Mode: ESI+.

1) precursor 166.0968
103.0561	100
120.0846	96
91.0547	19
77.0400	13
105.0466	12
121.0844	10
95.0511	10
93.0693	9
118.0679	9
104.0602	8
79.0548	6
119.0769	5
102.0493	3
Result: Tentative composition C8H12N3O+. A better scan would help confirm this. Much of the strong signal is not assigned to this ion. It comes off at 0.7 min.

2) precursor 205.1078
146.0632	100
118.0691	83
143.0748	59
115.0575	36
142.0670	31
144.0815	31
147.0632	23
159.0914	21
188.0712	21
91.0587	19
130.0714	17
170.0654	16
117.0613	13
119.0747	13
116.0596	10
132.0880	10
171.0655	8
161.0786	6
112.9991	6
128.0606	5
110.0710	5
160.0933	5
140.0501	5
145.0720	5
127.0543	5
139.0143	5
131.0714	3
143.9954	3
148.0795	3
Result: Likely calcium adduct ion: CaC6H19N3O2+. Estimated probability 0.71. It comes off at 1.7 min.

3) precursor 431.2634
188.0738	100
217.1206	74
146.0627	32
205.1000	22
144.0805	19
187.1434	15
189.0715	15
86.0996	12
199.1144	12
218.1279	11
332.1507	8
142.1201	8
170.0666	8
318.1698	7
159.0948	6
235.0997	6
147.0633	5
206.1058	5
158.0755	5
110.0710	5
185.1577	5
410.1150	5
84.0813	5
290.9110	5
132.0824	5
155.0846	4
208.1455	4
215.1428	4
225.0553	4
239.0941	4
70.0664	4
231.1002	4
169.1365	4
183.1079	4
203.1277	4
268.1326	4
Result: Tentative composition C18H35N6O6+. This ion alone may not settle the call. Estimated probability 0.84. It comes off at 1.7 min.
Peak assignments: 235.0997 C14H11N4+; 218.1279 C12H16N3O+; 208.1455 C11H18N3O+; 187.1434 C9H19N2O2+; 155.0846 C12H11+; 144.0805 C10H10N+; 132.0824 C9H10N+; 110.0710 C5H8N3+; 84.0813 C5H10N+

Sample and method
Species: Pseudomonas aeruginosa
MS platform: microTOF LC
Study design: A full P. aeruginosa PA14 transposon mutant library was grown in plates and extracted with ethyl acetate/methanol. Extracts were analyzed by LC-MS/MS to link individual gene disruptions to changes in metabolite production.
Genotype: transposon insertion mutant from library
Strain: PA14
Extract: ethyl acetate/methanol
Data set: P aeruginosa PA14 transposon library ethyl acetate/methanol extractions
